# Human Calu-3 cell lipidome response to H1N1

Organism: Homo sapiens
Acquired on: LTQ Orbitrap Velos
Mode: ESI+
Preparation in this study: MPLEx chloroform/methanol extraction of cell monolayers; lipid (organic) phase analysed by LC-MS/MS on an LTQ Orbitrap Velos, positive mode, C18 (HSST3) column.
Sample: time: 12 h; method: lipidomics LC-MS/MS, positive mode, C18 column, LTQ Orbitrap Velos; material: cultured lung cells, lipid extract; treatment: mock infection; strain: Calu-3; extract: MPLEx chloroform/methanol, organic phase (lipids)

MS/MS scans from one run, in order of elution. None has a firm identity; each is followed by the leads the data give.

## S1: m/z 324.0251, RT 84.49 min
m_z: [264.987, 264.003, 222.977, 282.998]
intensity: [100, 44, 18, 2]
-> Precursor loses C2H4O2 to 264.003. Candidate ion formulas, none certain: C8H16KNO8P+, score 0.32. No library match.

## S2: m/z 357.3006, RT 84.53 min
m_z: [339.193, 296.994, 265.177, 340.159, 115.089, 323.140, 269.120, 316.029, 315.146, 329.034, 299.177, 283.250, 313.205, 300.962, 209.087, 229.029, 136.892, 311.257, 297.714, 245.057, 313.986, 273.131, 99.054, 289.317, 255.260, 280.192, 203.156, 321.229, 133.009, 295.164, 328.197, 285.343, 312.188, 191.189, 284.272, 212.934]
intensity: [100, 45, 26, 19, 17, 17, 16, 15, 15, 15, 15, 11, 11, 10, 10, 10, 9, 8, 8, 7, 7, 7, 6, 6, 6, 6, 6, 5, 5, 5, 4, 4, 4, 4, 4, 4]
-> Tentative composition C21H41O4+. A better scan would help confirm this.

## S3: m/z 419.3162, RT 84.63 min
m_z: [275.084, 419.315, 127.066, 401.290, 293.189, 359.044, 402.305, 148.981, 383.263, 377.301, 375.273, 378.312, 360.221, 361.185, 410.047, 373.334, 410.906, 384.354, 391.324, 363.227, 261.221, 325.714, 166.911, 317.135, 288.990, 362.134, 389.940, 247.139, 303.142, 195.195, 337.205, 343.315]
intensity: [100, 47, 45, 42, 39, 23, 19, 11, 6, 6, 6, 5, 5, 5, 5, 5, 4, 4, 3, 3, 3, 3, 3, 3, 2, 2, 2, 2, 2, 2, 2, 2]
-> Tentative composition C26H43O4+. A better scan would help confirm this. Some main peaks are unassigned, so the spectrum may be mixed.

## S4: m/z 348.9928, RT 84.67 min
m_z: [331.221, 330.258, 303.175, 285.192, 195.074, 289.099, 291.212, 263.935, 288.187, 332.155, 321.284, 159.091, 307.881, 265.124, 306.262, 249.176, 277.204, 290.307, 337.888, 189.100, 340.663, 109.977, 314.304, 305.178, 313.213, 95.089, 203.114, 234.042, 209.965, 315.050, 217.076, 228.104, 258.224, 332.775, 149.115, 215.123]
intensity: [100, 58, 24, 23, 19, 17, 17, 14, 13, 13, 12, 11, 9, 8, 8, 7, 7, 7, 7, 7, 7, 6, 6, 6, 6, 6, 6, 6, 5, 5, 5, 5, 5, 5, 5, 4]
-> Likely inorganic or metal-containing ion. A better scan would help confirm this. Estimated probability 0.78.

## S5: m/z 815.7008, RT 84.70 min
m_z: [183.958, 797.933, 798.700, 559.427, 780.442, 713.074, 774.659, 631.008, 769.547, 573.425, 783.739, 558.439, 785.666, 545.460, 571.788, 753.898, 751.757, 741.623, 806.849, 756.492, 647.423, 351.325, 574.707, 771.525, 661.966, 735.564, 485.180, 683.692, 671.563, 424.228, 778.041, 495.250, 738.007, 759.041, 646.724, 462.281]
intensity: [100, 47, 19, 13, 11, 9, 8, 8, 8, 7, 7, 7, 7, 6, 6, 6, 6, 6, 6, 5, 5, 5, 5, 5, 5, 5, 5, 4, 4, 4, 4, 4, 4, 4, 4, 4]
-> Tentative composition C47H96N2O6P+.

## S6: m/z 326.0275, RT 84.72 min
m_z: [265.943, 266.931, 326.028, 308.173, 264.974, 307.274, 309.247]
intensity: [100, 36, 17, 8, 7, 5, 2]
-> Likely inorganic or metal-containing ion. A better scan would help confirm this. Estimated probability 0.78.

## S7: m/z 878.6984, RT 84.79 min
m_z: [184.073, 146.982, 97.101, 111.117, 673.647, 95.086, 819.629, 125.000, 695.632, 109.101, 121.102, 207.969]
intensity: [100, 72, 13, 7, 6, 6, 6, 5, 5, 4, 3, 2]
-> Small ions: 111.117 C8H15+, 97.101 C7H13+, 95.086 C7H11+. No confident formula. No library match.

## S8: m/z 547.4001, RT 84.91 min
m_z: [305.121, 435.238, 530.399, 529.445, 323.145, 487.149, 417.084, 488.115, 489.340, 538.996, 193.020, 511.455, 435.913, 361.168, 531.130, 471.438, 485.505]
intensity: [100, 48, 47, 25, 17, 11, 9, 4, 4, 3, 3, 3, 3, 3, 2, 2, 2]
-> Composition C33H55O6+; not identified further. A better scan would help confirm this. Some main peaks are unassigned, so the spectrum may be mixed.

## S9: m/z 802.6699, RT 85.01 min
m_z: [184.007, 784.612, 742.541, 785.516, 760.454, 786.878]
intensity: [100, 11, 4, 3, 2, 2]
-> Tentative composition C46H93NO7P+. A better scan would help confirm this.

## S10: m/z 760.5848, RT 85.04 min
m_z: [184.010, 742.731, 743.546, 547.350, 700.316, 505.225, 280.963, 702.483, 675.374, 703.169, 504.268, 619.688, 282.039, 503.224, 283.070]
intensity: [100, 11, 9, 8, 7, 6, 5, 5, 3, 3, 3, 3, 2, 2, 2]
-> Composition C42H83NO8P+; not identified further.

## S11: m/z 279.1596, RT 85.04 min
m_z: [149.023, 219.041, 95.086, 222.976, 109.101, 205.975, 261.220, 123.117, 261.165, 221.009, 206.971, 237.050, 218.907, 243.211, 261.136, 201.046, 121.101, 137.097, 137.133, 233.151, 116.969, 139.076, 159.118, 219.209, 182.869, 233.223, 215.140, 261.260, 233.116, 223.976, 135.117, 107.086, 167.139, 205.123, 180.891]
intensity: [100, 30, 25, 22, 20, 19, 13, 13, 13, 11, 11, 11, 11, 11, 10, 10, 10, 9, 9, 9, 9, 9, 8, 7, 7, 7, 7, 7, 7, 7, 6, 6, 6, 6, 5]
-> Ion C16H23O4+, likely [M+H]+ of C16H22O4; structure open.

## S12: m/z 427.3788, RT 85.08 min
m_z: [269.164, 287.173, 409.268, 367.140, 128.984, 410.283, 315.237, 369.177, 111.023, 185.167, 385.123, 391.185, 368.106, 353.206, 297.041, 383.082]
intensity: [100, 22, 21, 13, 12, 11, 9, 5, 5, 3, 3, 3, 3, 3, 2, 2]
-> Composition C26H51O4+; not identified further. A better scan would help confirm this. Some main peaks are unassigned, so the spectrum may be mixed.

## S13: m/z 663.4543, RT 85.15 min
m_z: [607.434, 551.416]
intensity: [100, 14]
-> Composition C42H64O4P+; not identified further. A better scan would help confirm this. Some main peaks are unassigned, so the spectrum may be mixed.

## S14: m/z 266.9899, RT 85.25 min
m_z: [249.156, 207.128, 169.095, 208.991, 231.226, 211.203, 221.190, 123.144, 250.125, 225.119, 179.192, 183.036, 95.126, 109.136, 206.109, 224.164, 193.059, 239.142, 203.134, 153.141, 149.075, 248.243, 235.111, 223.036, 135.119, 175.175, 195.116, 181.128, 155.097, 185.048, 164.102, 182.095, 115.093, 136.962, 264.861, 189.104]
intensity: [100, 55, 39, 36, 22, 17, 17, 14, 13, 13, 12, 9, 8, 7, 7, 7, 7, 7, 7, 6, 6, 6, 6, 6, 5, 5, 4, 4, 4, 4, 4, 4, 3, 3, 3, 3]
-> Likely inorganic or metal-containing ion. A better scan would help confirm this. Estimated probability 0.78.

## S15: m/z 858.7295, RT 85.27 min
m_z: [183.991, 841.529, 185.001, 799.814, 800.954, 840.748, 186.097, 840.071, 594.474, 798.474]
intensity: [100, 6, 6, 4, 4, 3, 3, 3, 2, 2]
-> Tentative composition C50H101NO7P+. This ion alone may not settle the call.

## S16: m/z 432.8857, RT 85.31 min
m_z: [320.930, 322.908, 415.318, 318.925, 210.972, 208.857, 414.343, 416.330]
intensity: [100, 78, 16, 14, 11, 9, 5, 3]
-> Likely inorganic or metal-containing ion. A better scan would help confirm this. Estimated probability 0.78.
